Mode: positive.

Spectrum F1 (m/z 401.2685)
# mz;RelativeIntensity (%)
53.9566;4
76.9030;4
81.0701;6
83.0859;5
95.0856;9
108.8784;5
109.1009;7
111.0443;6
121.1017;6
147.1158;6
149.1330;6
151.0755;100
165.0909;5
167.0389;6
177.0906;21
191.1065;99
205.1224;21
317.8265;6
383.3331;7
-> Tentatively 11'-carboxy-gamma-tocotrienol, CC(=CCCC1(C)CCc2cc(O)c(C)c(C)c2O1)CCC=C(C)CCC(=O)O (C25H36O4, [M+H]+). Class: Prenol lipids. RT = 380 s.
Annotated peaks: 81.0701: C6H9+; 83.0859: C6H11+; 95.0856: C7H11+; 109.1009: C8H13+; 111.0443: C6H7O2+; 121.1017: C9H13+; 149.1330: C11H17+; 151.0755: C9H11O2+; 165.0909: C10H13O2+; 177.0906: C11H13O2+; 191.1065: C12H15O2+; 205.1224: C13H17O2+
Structure candidates for C25H36O4 [M+H]+, most likely first: 11'-carboxy-gamma-tocotrienol, CC(=CCCC1(C)CCc2cc(O)c(C)c(C)c2O1)CCC=C(C)CCC(=O)O: 0.55; something else: 0.45

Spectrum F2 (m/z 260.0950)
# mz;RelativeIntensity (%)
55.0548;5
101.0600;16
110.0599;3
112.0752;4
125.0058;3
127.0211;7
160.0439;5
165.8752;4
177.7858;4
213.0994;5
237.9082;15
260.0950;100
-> By mass alone: 101.0600 C5H9O2+, 55.0548 C4H7+. RT = 157 s

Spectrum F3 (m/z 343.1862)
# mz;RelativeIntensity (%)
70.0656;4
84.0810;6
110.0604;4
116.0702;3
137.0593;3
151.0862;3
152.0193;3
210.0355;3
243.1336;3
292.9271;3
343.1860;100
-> Ion formula probably C16H27N2O6+. RT = 29 s.
Annotated peaks: 70.0656: C4H8N+; 84.0810: C5H10N+; 110.0604: C6H8NO+; 116.0702: C5H10NO2+; 137.0593: C8H9O2+; 151.0862: C8H11N2O+; 152.0193: C3H6NO6+; 243.1336: C11H19N2O4+; 343.1860: C16H27N2O6+ (precursor)

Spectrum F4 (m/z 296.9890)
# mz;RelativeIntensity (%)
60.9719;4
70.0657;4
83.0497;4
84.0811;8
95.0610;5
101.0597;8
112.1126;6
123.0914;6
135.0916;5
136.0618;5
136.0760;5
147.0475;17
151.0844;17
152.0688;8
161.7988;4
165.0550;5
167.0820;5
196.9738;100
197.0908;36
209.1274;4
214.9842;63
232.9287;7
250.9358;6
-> By mass alone: 84.0811 C5H10N+. RT = 26 s

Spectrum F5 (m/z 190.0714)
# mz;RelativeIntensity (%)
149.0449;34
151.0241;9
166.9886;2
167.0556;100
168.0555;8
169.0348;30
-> Reads as siloxane background ion. RT = 175 s

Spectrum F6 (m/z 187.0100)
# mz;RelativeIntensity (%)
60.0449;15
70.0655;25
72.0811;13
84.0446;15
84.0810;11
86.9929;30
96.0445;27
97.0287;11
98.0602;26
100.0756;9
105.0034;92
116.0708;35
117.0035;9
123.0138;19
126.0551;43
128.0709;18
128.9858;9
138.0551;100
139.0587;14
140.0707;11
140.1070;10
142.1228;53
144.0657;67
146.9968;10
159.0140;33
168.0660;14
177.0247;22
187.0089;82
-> Unassigned. RT = 21 s

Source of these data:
Source: Rattus norvegicus
Acquired on: Q Exactive
Preparation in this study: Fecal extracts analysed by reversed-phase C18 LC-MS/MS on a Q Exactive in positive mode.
This injection: material: feces; treatment: control diet; setting: chronic disruption of rhythms
Project: ONR Primary - Rat - fecal
